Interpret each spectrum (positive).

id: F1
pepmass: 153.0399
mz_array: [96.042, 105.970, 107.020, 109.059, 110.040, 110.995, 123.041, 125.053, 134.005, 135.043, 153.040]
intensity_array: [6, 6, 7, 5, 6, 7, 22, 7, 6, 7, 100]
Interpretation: Tentative composition C5H5N4O2+. This scan alone may not settle the call. tR 4.1 min.

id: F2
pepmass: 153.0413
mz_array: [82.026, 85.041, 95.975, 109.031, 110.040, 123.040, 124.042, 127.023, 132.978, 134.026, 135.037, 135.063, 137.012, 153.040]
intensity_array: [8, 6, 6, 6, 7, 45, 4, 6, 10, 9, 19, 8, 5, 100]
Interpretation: Tentative composition C5H5N4O2+. This scan alone may not settle the call. tR 4.1 min.

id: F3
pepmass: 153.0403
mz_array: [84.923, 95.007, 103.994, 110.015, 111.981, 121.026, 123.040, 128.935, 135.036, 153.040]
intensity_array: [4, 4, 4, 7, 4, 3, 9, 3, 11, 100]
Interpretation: Tentative composition C5H5N4O2+. This scan alone may not settle the call. tR 4.1 min.

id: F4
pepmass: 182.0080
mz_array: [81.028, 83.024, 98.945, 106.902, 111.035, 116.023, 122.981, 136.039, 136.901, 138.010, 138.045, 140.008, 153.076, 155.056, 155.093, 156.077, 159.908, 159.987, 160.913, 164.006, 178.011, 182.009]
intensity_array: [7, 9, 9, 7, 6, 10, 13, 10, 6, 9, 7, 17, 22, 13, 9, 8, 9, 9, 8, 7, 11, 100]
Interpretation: Formula: undetermined. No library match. tR 4.2 min.

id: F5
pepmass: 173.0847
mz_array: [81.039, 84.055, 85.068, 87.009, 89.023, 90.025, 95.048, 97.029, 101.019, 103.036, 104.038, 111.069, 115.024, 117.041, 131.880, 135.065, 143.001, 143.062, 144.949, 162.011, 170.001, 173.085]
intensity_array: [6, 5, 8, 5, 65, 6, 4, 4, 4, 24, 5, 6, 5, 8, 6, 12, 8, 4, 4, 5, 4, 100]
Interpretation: Formula: undetermined. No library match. tR 4.2 min.

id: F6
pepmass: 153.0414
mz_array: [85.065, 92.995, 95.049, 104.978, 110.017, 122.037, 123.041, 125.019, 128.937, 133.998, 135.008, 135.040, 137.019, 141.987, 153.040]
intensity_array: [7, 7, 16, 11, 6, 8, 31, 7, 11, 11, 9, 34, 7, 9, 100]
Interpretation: Tentative composition C5H5N4O2+. This scan alone may not settle the call. tR 4.2 min.

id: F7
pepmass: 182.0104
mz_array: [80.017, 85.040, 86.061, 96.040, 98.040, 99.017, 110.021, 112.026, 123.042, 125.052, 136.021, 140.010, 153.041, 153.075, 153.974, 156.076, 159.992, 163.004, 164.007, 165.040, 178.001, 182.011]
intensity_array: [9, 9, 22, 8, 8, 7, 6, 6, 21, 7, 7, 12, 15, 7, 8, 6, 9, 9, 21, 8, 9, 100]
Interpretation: Formula: undetermined. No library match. tR 4.4 min.

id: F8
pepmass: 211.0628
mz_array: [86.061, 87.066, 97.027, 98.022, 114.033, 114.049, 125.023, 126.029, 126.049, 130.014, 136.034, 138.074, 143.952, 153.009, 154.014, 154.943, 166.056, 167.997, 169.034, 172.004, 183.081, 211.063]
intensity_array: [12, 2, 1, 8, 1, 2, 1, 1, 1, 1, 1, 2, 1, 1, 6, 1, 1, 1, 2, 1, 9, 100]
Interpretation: Formula: undetermined. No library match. tR 4.4 min.

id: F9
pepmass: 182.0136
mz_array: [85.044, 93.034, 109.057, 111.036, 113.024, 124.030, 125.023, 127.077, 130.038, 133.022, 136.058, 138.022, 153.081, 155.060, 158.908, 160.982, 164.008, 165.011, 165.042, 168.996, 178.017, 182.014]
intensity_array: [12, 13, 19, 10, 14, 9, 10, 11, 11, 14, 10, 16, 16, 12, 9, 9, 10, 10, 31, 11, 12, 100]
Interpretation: Losses from the precursor: CO2 to 138.022. Formula: undetermined. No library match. tR 4.6 min.

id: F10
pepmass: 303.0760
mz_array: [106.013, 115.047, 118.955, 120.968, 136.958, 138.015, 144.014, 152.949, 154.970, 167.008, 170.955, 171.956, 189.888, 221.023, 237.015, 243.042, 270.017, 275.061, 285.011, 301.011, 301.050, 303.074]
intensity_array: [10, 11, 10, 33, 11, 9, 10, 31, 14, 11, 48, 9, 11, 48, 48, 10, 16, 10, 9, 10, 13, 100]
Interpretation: Formula: undetermined. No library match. tR 5.0 min.

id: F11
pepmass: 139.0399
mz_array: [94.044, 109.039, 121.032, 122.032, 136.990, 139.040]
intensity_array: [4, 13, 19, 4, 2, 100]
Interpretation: Tentative composition C7H7O3+. tR 5.2 min.

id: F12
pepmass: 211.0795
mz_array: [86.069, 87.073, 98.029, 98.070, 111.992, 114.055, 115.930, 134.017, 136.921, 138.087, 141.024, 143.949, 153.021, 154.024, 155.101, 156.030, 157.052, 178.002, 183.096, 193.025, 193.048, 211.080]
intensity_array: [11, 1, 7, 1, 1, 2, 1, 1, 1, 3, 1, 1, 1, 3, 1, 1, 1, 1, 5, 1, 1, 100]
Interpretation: Small ions: 114.055 C5H8NO2+, 86.069 C3H8N3+. Formula: undetermined. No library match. tR 5.6 min.

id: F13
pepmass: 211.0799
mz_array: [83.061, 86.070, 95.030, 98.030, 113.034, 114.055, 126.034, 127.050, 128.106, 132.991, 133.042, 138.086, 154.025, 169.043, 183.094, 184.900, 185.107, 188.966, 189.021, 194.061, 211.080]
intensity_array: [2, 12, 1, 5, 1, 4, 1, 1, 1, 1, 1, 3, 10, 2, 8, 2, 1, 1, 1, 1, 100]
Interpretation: Small ions: 114.055 C5H8NO2+, 86.070 C3H8N3+, 83.061 C4H7N2+. Formula: undetermined. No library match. tR 5.6 min.

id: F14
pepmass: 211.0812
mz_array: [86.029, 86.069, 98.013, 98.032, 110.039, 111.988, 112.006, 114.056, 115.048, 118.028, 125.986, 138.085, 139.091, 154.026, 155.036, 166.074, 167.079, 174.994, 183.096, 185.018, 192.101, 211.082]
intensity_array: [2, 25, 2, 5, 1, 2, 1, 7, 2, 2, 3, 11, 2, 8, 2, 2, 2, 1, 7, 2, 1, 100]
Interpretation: Small ions: 115.048 C4H7N2O2+, 114.056 C5H8NO2+. Formula: undetermined. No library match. tR 5.7 min.

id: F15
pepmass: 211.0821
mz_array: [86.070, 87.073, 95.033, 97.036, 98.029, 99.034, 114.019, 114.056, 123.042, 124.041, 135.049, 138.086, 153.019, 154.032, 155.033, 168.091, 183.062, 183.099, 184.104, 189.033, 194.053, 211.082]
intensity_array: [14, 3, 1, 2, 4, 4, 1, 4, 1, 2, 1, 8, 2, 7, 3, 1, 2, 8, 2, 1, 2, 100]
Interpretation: Small ions: 114.056 C5H8NO2+, 114.019 C4H4NO3+. Formula: undetermined. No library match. tR 5.8 min.

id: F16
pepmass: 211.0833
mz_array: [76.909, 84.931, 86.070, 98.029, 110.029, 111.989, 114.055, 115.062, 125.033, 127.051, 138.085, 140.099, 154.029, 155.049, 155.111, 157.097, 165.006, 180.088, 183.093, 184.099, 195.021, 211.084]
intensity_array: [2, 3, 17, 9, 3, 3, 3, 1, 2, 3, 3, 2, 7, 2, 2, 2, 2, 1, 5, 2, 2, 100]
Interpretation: Small ions: 114.055 C5H8NO2+, 86.070 C3H8N3+. Formula: undetermined. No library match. tR 5.9 min.

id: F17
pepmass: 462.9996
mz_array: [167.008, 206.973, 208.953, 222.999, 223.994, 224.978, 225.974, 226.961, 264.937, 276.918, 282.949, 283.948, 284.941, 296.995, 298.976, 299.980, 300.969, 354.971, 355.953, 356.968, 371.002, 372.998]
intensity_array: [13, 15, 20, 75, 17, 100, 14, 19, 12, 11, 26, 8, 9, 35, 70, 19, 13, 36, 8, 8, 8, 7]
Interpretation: Reads as inorganic or metal-containing ion. tR 5.9 min.

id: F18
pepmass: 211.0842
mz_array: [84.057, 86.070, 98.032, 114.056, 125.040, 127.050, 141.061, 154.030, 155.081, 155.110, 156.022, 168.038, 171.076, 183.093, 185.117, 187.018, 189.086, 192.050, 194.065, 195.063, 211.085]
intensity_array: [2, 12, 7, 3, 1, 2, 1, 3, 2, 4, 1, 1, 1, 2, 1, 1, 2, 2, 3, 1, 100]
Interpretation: Small ions: 114.056 C5H8NO2+. Formula: undetermined. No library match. tR 6.0 min.

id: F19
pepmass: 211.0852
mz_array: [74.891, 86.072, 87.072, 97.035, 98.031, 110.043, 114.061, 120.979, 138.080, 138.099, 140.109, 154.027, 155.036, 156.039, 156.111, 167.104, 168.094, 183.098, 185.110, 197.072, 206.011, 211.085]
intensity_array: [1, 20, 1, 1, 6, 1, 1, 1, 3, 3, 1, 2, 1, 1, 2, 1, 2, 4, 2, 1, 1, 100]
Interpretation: Formula candidates: C13H11N2O+ 0.26. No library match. tR 6.0 min.

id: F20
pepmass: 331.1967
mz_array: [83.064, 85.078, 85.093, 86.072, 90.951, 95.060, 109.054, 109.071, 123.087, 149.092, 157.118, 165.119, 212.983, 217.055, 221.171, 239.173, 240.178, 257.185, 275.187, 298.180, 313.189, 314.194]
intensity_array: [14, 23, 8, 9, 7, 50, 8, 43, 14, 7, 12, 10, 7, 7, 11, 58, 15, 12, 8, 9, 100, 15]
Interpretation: Formula candidates: C14H27N4O5+ 0.23. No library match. tR 6.2 min.

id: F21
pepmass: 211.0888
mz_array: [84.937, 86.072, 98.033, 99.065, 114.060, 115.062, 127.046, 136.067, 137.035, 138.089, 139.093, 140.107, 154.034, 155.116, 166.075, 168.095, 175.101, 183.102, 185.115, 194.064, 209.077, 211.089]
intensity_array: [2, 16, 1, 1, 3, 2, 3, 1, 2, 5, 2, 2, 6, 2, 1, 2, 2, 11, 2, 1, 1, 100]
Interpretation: Small ions: 99.065 C3H7N4+, 98.033 C3H4N3O+. Formula: undetermined. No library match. tR 6.3 min.

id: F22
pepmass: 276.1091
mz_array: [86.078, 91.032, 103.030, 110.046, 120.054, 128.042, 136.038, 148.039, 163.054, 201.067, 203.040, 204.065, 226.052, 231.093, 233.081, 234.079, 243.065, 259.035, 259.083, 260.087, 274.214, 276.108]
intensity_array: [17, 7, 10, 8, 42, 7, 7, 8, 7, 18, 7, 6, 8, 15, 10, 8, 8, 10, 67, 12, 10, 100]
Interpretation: Losses from the precursor: NH3 to 259.083. Formula: undetermined. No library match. tR 6.8 min.

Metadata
Source: Escherichia coli
Acquired on: maXis 4G
Material: culture supernatant
Medium: tryptic soy broth
Extract: solid-phase extraction, methanol eluate
Project: AMG Bloom Attack
